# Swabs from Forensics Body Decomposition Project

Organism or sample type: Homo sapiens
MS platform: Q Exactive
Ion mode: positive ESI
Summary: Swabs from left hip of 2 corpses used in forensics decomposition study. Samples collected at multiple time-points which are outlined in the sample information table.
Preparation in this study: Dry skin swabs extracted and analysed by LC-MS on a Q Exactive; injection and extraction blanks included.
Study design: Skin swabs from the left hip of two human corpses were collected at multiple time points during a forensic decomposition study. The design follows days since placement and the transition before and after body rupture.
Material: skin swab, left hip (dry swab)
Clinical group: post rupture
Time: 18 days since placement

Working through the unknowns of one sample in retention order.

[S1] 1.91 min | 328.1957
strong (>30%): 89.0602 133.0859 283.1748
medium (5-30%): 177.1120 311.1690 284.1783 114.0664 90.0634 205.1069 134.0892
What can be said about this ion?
Likely O=COCCOCCOCCOCCOCCOCCO (C13H26O8, [M+NH4]+). Likely class: Carboxylic acids and derivatives. (p = 0.73).
Peaks:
  283.1748: C12H27O7+ (loss of CH3NO)
  177.1120: C8H17O4+ (loss of C5H13NO4)
  133.0859: C6H13O3+ (loss of C7H17NO5)
  89.0602: C4H9O2+
Structure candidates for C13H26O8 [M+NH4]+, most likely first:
  O=COCCOCCOCCOCCOCCOCCO, p=0.73
  none of these, p=0.27

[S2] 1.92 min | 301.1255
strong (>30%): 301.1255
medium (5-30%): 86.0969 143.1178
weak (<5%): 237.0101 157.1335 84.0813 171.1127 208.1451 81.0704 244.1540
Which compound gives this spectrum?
By mass alone: 86.0969 C5H12N+, 84.0813 C5H10N+, 81.0704 C6H9+.

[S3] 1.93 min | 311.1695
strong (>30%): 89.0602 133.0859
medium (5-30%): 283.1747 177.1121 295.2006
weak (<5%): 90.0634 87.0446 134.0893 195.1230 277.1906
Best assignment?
[M+H]+ of C13H26O8; best candidate, uncertain: O=COCCOCCOCCOCCOCCOCCO. (p = 0.69).
Peaks:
  283.1747: C12H27O7+ (loss of CO)
  177.1121: C8H17O4+ (loss of C5H10O4)
  133.0859: C6H13O3+ (loss of C7H14O5)
  89.0602: C4H9O2+
  87.0446: C4H7O2+
Structure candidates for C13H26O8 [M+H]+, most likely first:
  O=COCCOCCOCCOCCOCCOCCO, p=0.69
  none of these, p=0.31
